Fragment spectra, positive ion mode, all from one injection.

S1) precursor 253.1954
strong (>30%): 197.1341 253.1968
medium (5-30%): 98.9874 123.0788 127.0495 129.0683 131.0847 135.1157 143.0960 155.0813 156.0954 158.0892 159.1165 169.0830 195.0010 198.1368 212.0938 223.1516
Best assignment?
Ion formula C19H25+; adduct and structure open. This ion alone may not settle the call. tR 5.0 min.

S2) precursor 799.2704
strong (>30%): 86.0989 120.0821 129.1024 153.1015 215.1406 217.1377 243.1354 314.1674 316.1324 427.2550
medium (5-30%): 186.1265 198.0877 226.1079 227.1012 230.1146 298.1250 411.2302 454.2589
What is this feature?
Fragments with one fitting formula: 129.1024 C6H13N2O+. tR 5.0 min.

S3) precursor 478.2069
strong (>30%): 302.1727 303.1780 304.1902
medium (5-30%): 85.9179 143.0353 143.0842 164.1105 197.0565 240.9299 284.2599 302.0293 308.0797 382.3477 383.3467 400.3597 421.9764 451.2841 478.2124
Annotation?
Ion formula probably C24H32NO9+. A better scan would help confirm this. tR 4.9 min.
Peaks: 304.1902: C18H26NO3+; 478.2124: C24H32NO9+ (precursor)

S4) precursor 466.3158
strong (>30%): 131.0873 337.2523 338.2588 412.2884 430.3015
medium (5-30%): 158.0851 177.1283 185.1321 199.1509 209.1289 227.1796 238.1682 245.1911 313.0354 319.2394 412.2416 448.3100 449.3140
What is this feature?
Ion formula C26H44NO6+; adduct and structure open. tR 4.9 min.

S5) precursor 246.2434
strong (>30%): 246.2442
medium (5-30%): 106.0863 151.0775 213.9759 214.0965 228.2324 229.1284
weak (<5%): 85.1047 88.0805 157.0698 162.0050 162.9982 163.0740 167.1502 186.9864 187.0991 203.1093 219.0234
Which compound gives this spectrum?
Ion formula C14H32NO2+; adduct and structure open. tR 5.0 min.

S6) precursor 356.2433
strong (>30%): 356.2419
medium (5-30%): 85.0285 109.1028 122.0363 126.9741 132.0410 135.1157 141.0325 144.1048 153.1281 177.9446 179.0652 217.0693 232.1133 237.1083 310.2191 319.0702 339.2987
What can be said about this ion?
Ion formula probably C19H34NO5+. tR 5.0 min.

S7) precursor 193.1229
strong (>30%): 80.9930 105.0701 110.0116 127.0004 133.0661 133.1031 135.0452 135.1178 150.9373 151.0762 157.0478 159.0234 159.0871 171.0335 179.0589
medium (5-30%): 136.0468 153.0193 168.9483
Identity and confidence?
Ion formula probably C12H17O2+. The call may need more than this one scan. tR 5.0 min.

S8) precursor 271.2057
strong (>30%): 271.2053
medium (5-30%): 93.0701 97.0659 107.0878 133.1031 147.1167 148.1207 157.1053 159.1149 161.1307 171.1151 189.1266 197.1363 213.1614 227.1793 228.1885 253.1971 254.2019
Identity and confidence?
Ion formula C19H27O+; adduct and structure open. tR 5.0 min.

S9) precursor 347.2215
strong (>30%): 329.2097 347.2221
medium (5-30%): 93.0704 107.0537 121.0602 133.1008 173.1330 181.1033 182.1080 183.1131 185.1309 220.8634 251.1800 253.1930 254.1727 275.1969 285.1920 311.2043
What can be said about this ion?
Likely formula C21H30O4 ([M+H]+, ion C21H31O4+). tR 5.1 min.

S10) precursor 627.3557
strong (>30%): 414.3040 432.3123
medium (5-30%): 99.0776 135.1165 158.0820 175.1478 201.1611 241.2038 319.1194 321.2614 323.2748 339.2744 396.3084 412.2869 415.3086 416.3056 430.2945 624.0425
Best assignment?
Ion formula probably C32H52NO11+. The selected precursor is its M+1 isotope peak. tR 4.9 min.

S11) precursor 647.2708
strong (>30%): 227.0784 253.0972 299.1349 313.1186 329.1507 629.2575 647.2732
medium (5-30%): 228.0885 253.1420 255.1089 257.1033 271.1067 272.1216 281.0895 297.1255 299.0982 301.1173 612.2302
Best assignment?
Ranked ion formulas (unconfirmed): C32H38F3N4O7+ (score 0.50, explains 100%). tR 5.0 min.

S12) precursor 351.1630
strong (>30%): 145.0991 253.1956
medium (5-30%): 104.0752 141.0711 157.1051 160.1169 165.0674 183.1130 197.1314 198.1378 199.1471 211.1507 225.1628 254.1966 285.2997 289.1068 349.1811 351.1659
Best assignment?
Ion formula C19H27O4S+; adduct and structure open. tR 5.1 min.

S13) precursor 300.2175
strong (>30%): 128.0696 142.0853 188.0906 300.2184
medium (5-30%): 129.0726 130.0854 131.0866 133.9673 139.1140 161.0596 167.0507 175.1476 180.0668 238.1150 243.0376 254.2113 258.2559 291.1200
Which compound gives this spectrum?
Ion formula probably C16H30NO4+. tR 5.0 min.

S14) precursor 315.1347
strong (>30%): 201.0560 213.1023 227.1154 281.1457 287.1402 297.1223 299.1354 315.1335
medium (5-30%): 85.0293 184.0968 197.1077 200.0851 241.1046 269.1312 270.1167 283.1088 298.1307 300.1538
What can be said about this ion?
Likely formula C17H18N2O4 ([M+H]+, ion C17H19N2O4+). tR 4.9 min.

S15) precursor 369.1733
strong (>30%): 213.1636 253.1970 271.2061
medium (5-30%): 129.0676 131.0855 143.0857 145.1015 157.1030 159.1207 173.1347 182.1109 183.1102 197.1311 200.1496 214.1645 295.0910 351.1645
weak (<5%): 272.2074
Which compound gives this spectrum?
Ion formula C19H29O5S+; adduct and structure open. A better scan would help confirm this. tR 5.0 min.

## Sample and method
Organism or sample type: Homo sapiens
Mass spectrometer: maXis 4G
Preparation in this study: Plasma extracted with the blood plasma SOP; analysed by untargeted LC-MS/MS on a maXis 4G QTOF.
Material: blood plasma
Clinical group: healthy
Data set: Nobel twin study blood plasma
Accession: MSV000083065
